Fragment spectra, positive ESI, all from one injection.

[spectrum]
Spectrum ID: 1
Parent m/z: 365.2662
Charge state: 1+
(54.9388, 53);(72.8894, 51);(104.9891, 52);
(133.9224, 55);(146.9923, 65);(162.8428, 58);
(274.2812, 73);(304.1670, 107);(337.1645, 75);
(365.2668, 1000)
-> Tentative composition C20H38NaO4+. Another ion of the same compound would help confirm this. Eluted at 24.2 min.

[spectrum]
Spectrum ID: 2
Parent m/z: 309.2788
(81.0701, 124) C6H9+;(93.0701, 135) C7H9+;(95.0856, 113) C7H11+;
(107.0858, 108) C8H11+;(109.1013, 143) C8H13+;(151.1119, 334) C10H15O+;
(161.1328, 153) C12H17+;(179.1434, 116) C12H19O+;(259.2054, 111);
(277.2164, 1000)
-> Ion formula C20H37O2+; adduct and structure open. Eluted at 24.3 min.

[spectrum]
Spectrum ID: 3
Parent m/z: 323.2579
(50.9885, 140);(67.0545, 235) C5H7+;(93.0701, 188) C7H9+;
(98.0630, 154);(107.0857, 167) C8H11+;(158.0711, 145);
(189.8230, 183);(291.2324, 481) C19H31O2+ (CH4O lost);(304.1695, 227);
(323.2564, 1000) C20H35O3+ (precursor)
-> Ion formula C20H35O3+; adduct and structure open. A better scan would help confirm this. Eluted at 24.5 min.

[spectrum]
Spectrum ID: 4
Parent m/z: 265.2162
(69.0700, 300) C5H9+;(81.0699, 461) C6H9+;(83.0856, 364) C6H11+;
(95.0856, 577) C7H11+;(97.1013, 398) C7H13+;(109.1013, 385) C8H13+;
(121.1013, 294) C9H13+;(123.1168, 268) C9H15+;(135.1168, 418) C10H15+;
(247.2422, 1000)
-> Ion formula C17H29O2+; adduct and structure open. Eluted at 24.5 min.

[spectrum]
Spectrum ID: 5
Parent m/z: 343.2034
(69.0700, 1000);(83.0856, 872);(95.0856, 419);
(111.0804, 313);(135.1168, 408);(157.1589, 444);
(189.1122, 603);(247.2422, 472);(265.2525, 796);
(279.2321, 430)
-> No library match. Formula: undetermined. By mass alone: 157.1589 C10H21O+, 135.1168 C10H15+, 111.0804 C7H11O+, 95.0856 C7H11+, 83.0856 C6H11+, 69.0700 C5H9+. Eluted at 24.5 min.

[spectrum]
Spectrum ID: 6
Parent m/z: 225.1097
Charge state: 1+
(67.0544, 368) C5H7+;(69.0699, 314) C5H9+;(71.0492, 553) C4H7O+;
(71.0856, 290) C5H11+;(81.0699, 499) C6H9+;(83.0854, 281) C6H11+;
(95.0858, 766) C7H11+;(109.1011, 330) C8H13+;(219.0737, 453);
(225.1096, 1000) C10H18NaO4+ (precursor)
-> Tentative composition C10H18NaO4+. This spectrum alone may not be enough to confirm it. Eluted at 24.7 min.

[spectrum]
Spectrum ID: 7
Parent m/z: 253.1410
(57.0702, 93) C4H9+;(69.0701, 97) C5H9+;(71.0856, 109) C5H11+;
(81.0701, 196) C6H9+;(83.0492, 474) C5H7O+;(95.0856, 225) C7H11+;
(109.1014, 118) C8H13+;(155.1433, 177) C10H19O+ (C2H3NaO3 lost);(225.2214, 1000);
(253.1421, 337) C12H22NaO4+ (precursor)
-> Tentative composition C12H22NaO4+. This spectrum alone may not be enough to confirm it. Eluted at 24.8 min.

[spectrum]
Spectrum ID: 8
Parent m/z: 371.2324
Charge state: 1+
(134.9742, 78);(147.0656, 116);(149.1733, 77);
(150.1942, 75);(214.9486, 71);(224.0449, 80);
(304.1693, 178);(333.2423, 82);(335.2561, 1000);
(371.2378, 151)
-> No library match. Formula: undetermined. Losses from the precursor: HCl to 335.2561. By mass alone: 147.0656 C6H11O4+. Eluted at 25.0 min.

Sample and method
Listed for the study as a whole: Synechococcus, environmental samples
MS platform: Q Exactive HF
Preparation in this study: Extracts analysed by reversed-phase LC-MS/MS on a Q Exactive HF in positive mode; triplicate injections.
Study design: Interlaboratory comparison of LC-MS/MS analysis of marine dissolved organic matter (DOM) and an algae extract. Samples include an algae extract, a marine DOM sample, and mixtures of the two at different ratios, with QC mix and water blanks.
Method: positive mode LC-MS/MS, Q Exactive HF
Dataset: DOM Interlab-LCMS 2021 - Lab24
